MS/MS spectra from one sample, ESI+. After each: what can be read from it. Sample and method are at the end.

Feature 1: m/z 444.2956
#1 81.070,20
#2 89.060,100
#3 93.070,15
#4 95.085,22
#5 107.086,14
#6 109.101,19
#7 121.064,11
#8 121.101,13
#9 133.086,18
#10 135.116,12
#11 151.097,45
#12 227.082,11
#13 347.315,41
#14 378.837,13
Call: Small ions: 135.116 C10H15+, 133.086 C6H13O3+, 121.101 C9H13+, 109.101 C8H13+, 107.086 C8H11+, 95.085 C7H11+, 93.070 C7H9+, 89.060 C4H9O2+, 81.070 C6H9+. Commonly read as 133.086 (polyethylene glycol unit), 89.060 (polyethylene glycol unit), though other structures fit. Formula: undetermined. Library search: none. Retention time: 411 s.

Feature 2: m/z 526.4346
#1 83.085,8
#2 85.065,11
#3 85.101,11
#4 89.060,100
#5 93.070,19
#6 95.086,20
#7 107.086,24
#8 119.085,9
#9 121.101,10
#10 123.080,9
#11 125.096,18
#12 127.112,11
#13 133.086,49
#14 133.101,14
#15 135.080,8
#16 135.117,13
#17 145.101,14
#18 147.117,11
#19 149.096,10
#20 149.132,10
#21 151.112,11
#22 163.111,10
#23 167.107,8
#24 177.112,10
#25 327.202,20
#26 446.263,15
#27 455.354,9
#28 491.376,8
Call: Small ions: 167.107 C10H15O2+, 151.112 C10H15O+, 149.132 C11H17+, 149.096 C10H13O+, 147.117 C11H15+, 145.101 C11H13+, 135.117 C10H15+, 133.101 C10H13+, 133.086 C6H13O3+, 127.112 C8H15O+, 125.096 C8H13O+, 123.080 C8H11O+, 121.101 C9H13+, 119.085 C9H11+, 107.086 C8H11+, 95.086 C7H11+, 93.070 C7H9+, 89.060 C4H9O2+, 85.101 C6H13+, 85.065 C5H9O+, 83.085 C6H11+. Commonly read as 133.086 (polyethylene glycol unit), 89.060 (polyethylene glycol unit), though other structures fit. Formula: undetermined. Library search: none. Retention time: 412 s.

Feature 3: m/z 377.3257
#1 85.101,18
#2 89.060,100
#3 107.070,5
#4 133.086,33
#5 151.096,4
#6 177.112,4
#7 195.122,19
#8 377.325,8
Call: Tentatively 2-[2-[2-(2-tridecoxyethoxy)ethoxy]ethoxy]ethanol, CCCCCCCCCCCCCOCCOCCOCCOCCO or a related isomer (C21H44O5, [M+H]+). Likely class: Organooxygen compounds. (p = 0.61). Retention time: 420 s.
Ranked candidates for C21H44O5 [M+H]+: 2-[2-[2-(2-tridecoxyethoxy)ethoxy]ethoxy]ethanol, CCCCCCCCCCCCCOCCOCCOCCOCCO: 0.61; none of these: 0.39
Assigned peaks: 85.101: C6H13+; 107.070: C4H11O3+; 151.096: C6H15O4+; 195.122: C8H19O5+ loss of C13H26; 377.325: C21H45O5+ precursor

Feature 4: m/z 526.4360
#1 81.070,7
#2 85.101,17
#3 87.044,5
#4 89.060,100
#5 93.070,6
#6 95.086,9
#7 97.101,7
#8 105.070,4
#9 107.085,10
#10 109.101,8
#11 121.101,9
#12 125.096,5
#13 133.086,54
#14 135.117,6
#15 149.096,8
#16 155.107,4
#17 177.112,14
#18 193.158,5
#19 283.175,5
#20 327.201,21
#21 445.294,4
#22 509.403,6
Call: Small ions: 135.117 C10H15+, 133.086 C6H13O3+, 121.101 C9H13+, 109.101 C8H13+, 107.085 C8H11+, 97.101 C7H13+, 95.086 C7H11+, 93.070 C7H9+, 89.060 C4H9O2+, 87.044 C4H7O2+, 85.101 C6H13+, 81.070 C6H9+. Commonly read as 133.086 (polyethylene glycol unit), 89.060 (polyethylene glycol unit), though other structures fit. Formula: undetermined. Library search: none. Retention time: 406 s.

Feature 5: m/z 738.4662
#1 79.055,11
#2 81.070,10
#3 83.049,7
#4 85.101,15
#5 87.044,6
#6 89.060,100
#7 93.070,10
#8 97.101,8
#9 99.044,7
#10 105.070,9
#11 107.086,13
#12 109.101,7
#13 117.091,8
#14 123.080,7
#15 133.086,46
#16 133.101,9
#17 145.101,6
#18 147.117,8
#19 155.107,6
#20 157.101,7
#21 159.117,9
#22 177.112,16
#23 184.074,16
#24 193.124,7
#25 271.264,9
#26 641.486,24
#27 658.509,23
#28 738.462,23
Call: Best ion formula, uncertain: C33H72NO14S+. (p = 0.69). Retention time: 398 s.
Ranked candidates for C33H68O14S [M+NH4]+: CCCCCCCCCCCCCOCCOCCOCCOCCOCCOCCOCCOCCOCCOCCOS(=O)(=O)O: 0.43; none of these: 0.57
Assigned peaks: 79.055: C6H7+; 81.070: C6H9+; 83.049: C5H7O+; 85.101: C6H13+; 87.044: C4H7O2+; 89.060: C4H9O2+; 93.070: C7H9+; 97.101: C7H13+; 99.044: C5H7O2+; 105.070: C8H9+; 107.086: C8H11+; 109.101: C8H13+; 117.091: C6H13O2+; 123.080: C8H11O+; 133.086: C6H13O3+; 133.101: C10H13+; 145.101: C11H13+; 147.117: C11H15+; 155.107: C9H15O2+; 157.101: C12H13+; 159.117: C12H15+; 177.112: C8H17O4+; 184.074: C9H12O4+•; 271.264: C17H35O2+; 641.486: C33H69O11+ loss of H3NO3S; 738.462: C33H72NO14S+ precursor

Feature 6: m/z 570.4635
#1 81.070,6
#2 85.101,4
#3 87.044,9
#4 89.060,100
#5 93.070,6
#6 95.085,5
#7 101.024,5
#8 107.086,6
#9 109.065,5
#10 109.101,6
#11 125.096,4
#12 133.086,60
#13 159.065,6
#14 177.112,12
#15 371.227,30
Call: Small ions: 133.086 C6H13O3+, 109.101 C8H13+, 107.086 C8H11+, 95.085 C7H11+, 93.070 C7H9+, 89.060 C4H9O2+, 87.044 C4H7O2+, 81.070 C6H9+. Commonly read as 133.086 (polyethylene glycol unit), 89.060 (polyethylene glycol unit), though other structures fit. Formula: undetermined. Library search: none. Retention time: 410 s.

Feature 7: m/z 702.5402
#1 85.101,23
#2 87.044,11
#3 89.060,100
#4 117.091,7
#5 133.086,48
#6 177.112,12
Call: Ion C35H76NO12+, likely [M+NH4]+ of C35H72O12; structure open. Likely class: Organooxygen compounds. (p = 0.80). Retention time: 395 s.
Ranked candidates for C35H72O12 [M+NH4]+: CCCCCCCCCCCCCOCCOCCOCCOCCOCCOCCOCCOCCOCCOCCOCCO: 0.47; CC(C)CCCCCCCCCCOCCOCCOCCOCCOCCOCCOCCOCCOCCOCCOCCO: 0.04; none of these: 0.49
Assigned peaks: 85.101: C6H13+; 87.044: C4H7O2+; 89.060: C4H9O2+; 117.091: C6H13O2+; 133.086: C6H13O3+; 177.112: C8H17O4+

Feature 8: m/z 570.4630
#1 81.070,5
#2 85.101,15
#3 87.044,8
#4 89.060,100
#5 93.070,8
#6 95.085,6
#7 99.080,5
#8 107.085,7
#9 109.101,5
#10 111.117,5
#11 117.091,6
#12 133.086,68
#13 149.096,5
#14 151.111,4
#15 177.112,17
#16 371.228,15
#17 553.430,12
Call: Small ions: 133.086 C6H13O3+, 117.091 C6H13O2+, 109.101 C8H13+, 107.085 C8H11+, 95.085 C7H11+, 93.070 C7H9+, 89.060 C4H9O2+, 87.044 C4H7O2+, 85.101 C6H13+. Commonly read as 133.086 (polyethylene glycol unit), 89.060 (polyethylene glycol unit), though other structures fit. Formula: undetermined. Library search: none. Retention time: 405 s.

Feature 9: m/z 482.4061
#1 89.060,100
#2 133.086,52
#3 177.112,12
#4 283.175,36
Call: Ion C25H56NO7+, likely [M+NH4]+ of C25H52O7; structure open. Likely class: Organooxygen compounds. (p = 0.88). Retention time: 412 s.
Ranked candidates for C25H52O7 [M+NH4]+: CCCCCCCCCCCCCOCCOCCOCCOCCOCCOCCO: 0.27; CCCCCCCCCCCC(C)OCCOCCOCCOCCOCCOCCO (in silico): 0.08; none of these: 0.65
Assigned peaks: 283.175: C12H27O7+ loss of C13H29N

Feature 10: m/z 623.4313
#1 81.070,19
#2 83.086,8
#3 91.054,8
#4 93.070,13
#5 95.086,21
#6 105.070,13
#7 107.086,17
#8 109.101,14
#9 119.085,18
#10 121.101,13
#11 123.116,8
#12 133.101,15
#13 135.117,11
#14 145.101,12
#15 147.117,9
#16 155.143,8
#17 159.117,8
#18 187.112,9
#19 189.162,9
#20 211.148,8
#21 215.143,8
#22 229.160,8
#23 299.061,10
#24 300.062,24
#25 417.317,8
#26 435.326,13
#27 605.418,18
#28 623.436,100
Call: Small ions: 159.117 C12H15+, 155.143 C10H19O+, 147.117 C11H15+, 145.101 C11H13+, 135.117 C10H15+, 133.101 C10H13+, 123.116 C9H15+, 121.101 C9H13+, 119.085 C9H11+, 109.101 C8H13+, 107.086 C8H11+, 105.070 C8H9+, 95.086 C7H11+, 93.070 C7H9+, 91.054 C7H7+, 83.086 C6H11+, 81.070 C6H9+. Commonly read as 91.054 (benzyl or tropylium), though other structures fit. Formula: undetermined. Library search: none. Retention time: 407 s.

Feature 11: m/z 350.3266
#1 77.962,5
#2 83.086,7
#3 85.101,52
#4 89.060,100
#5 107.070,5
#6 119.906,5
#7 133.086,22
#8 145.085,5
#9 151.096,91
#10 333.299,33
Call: Tentatively 2-[2-(2-tridecoxyethoxy)ethoxy]ethanol, CCCCCCCCCCCCCOCCOCCOCCO or a related isomer (C19H40O4, [M+NH4]+). Likely class: Organooxygen compounds. (p = 0.57). Retention time: 395 s.
Ranked candidates for C19H40O4 [M+NH4]+: 2-[2-(2-tridecoxyethoxy)ethoxy]ethanol, CCCCCCCCCCCCCOCCOCCOCCO: 0.57; none of these: 0.43
Assigned peaks: 83.086: C6H11+; 85.101: C6H13+; 107.070: C4H11O3+; 145.085: C7H13O3+; 151.096: C6H15O4+ loss of C13H29N; 333.299: C19H41O4+ loss of NH3

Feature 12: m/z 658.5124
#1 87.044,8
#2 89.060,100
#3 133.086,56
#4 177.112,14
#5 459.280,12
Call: Ion C33H72NO11+, likely [M+NH4]+ of C33H68O11; structure open. (p = 0.78). Retention time: 405 s.
Ranked candidates for C33H68O11 [M+NH4]+: C13-Alcohol-10-ethoxylate, CCCCCCCCCCCCCOCCOCCOCCOCCOCCOCCOCCOCCOCCOCCO: 0.23; CCCCCCCCCCCC(C)OCCOCCOCCOCCOCCOCCOCCOCCOCCOCCO: 0.20; CC(C)CCCCCCCCCCOCCOCCOCCOCCOCCOCCOCCOCCOCCOCCO: 0.05; none of these: 0.52
Assigned peaks: 87.044: C4H7O2+; 89.060: C4H9O2+; 133.086: C6H13O3+; 177.112: C8H17O4+; 459.280: C20H43O11+ loss of C13H29N

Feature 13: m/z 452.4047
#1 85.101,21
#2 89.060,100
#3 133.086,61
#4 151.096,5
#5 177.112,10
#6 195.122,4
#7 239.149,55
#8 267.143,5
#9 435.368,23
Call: Small ions: 133.086 C6H13O3+, 89.060 C4H9O2+, 85.101 C6H13+. Commonly read as 133.086 (polyethylene glycol unit), 89.060 (polyethylene glycol unit), though other structures fit. Formula: undetermined. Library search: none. Retention time: 411 s.

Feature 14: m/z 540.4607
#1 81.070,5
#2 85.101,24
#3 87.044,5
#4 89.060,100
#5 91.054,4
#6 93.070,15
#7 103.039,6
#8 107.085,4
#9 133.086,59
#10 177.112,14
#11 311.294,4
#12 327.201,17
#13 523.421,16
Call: Best ion formula, uncertain: C32H62NO5+. This spectrum alone may not be enough to confirm it. (p = 0.63). Retention time: 408 s.
Assigned peaks: 81.070: C6H9+; 85.101: C6H13+; 87.044: C4H7O2+; 91.054: C7H7+; 93.070: C7H9+; 103.039: C4H7O3+; 107.085: C8H11+; 311.294: C20H39O2+

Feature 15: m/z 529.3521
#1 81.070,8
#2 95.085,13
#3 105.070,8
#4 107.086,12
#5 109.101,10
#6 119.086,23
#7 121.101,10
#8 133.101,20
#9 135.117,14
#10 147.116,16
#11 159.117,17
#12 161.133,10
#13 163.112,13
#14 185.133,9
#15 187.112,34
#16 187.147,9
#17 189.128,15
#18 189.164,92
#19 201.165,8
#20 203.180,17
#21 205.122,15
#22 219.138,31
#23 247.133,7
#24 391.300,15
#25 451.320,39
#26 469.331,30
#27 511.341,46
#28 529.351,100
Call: Best ion formula, uncertain: C30H50NaO6+. This scan alone may not settle the call. (p = 0.80). Retention time: 412 s.
Assigned peaks: 81.070: C6H9+; 95.085: C7H11+; 105.070: C8H9+; 107.086: C8H11+; 109.101: C8H13+; 119.086: C9H11+; 121.101: C9H13+; 133.101: C10H13+; 135.117: C10H15+; 147.116: C11H15+; 159.117: C12H15+; 161.133: C12H17+; 163.112: C11H15O+; 185.133: C14H17+; 187.112: C13H15O+; 187.147: C14H19+; 189.128: C13H17O+; 189.164: C14H21+; 201.165: C15H21+; 203.180: C15H23+; 205.122: C13H17O2+; 219.138: C14H19O2+; 247.133: C15H19O3+; 391.300: C28H39O+ loss of C2H11NaO5; 451.320: C30H43O3+ loss of H7NaO3; 469.331: C30H45O4+ loss of H5NaO2; 511.341: C30H48NaO5+ loss of H2O; 529.351: C30H50NaO6+ precursor

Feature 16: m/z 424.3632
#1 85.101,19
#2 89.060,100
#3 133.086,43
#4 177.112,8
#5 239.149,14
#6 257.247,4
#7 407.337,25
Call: Likely Laureth-5, CCCCCCCCCCCCOCCOCCOCCOCCOCCO or a close isomer (C22H46O6, [M+NH4]+). Likely class: Organooxygen compounds. (p = 0.82). Retention time: 396 s.
Ranked candidates for C22H46O6 [M+NH4]+: Laureth-5, CCCCCCCCCCCCOCCOCCOCCOCCOCCO: 0.82; none of these: 0.18
Assigned peaks: 85.101: C6H13+; 239.149: C10H23O6+ loss of C12H27N; 407.337: C22H47O6+ loss of NH3

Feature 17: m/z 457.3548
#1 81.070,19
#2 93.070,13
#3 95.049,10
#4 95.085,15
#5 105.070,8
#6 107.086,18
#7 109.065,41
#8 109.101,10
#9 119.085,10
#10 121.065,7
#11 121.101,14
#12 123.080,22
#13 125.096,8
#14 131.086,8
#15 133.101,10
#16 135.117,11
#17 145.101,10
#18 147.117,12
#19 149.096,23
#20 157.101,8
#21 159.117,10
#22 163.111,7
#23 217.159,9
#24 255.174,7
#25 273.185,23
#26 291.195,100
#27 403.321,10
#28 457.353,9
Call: Neutral losses: 3 H2O to 403.321. Small ions: 159.117 C12H15+, 157.101 C12H13+, 149.096 C10H13O+, 147.117 C11H15+, 145.101 C11H13+, 135.117 C10H15+, 133.101 C10H13+, 131.086 C10H11+, 125.096 C8H13O+, 123.080 C8H11O+, 121.101 C9H13+, 121.065 C8H9O+, 119.085 C9H11+, 109.101 C8H13+, 109.065 C7H9O+, 107.086 C8H11+, 105.070 C8H9+, 95.085 C7H11+, 95.049 C6H7O+, 93.070 C7H9+, 81.070 C6H9+. Formula: undetermined. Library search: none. Retention time: 402 s.

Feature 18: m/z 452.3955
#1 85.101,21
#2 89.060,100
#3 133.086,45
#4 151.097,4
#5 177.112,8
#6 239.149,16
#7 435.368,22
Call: Tentatively CCCCCCCCCCCCCCOCCOCCOCCOCCOCCO or a related isomer (C24H50O6, [M+NH4]+). Likely class: Organooxygen compounds. (p = 0.54). Retention time: 417 s.
Ranked candidates for C24H50O6 [M+NH4]+: CCCCCCCCCCCCCCOCCOCCOCCOCCOCCO: 0.54; none of these: 0.46
Assigned peaks: 85.101: C6H13+; 151.097: C6H15O4+; 239.149: C10H23O6+; 435.368: C24H51O6+ loss of NH3

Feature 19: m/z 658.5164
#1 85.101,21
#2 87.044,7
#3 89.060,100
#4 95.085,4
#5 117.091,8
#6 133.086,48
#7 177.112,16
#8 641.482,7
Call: Small ions: 133.086 C6H13O3+, 117.091 C6H13O2+, 89.060 C4H9O2+, 87.044 C4H7O2+, 85.101 C6H13+. Commonly read as 133.086 (polyethylene glycol unit), 89.060 (polyethylene glycol unit), though other structures fit. Formula: undetermined. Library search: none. Retention time: 400 s.

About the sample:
Study organism: Homo sapiens
Instrument: Q Exactive
This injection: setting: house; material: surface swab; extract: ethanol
Data set: Homechem LCMS data
Tags: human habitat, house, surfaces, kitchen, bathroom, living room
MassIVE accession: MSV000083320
